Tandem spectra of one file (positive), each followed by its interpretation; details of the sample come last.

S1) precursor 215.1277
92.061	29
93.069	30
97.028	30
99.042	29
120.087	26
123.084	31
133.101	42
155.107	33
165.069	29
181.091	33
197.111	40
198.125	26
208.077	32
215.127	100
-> Ion formula probably C11H19O4+. Much of the strong signal is not assigned to this ion. Elutes at 188 s.

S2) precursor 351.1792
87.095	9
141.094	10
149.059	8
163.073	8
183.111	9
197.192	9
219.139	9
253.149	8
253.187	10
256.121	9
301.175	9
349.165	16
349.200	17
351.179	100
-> Ion formula probably C19H27O6+. The call may need more than this one scan. Elutes at 262 s.

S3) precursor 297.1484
95.088	10
107.048	100	C7H7O+
107.086	11	C8H11+
123.079	12
133.065	23	C9H9O+
142.120	10
159.120	10
177.122	15
197.983	10
211.095	11
227.092	11
251.129	11
277.214	17
297.150	17	precursor
-> Composition C19H21O3+; not identified further. A better scan would help confirm this. Confidence 0.96. Elutes at 270 s.

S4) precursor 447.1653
89.060	14	C4H9O2+
105.034	10	C7H5O+
149.024	45	C8H5O3+
149.060	100	C9H9O2+
150.065	13
193.087	24
227.128	22	C12H19O4+
237.076	28	C12H13O5+
241.143	24	C13H21O4+
259.152	11
341.104	11	C19H17O6+
411.238	11
429.247	22
430.254	11
-> Likely formula C23H26O9 ([M+H]+, ion C23H27O9+). Class: Benzene and substituted derivatives. Confidence 0.90. Elutes at 279 s.
Candidates for C23H26O9 [M+H]+, with the chance of each: O=C(OCCOCCOC(=O)c1ccccc1C(=O)OCCOCCO)c1ccccc1 (in silico) (0.22); other (0.78)

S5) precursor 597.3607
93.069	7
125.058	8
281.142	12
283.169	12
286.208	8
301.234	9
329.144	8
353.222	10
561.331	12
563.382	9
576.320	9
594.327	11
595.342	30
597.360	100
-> Small ions: 93.069 C7H9+. No confident formula. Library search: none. Elutes at 301 s.

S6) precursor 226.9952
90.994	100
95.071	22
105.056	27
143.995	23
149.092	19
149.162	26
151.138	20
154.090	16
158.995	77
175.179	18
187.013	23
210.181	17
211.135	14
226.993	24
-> No confident formula. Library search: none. Elutes at 579 s.

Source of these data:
Species: Homo sapiens
Acquired on: maXis
Study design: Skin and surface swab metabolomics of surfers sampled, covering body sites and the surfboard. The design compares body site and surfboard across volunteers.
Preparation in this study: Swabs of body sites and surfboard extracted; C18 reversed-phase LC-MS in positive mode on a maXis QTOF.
Material: skin swab: Eye
Method: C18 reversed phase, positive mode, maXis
Dataset: Surferbiome Ireland
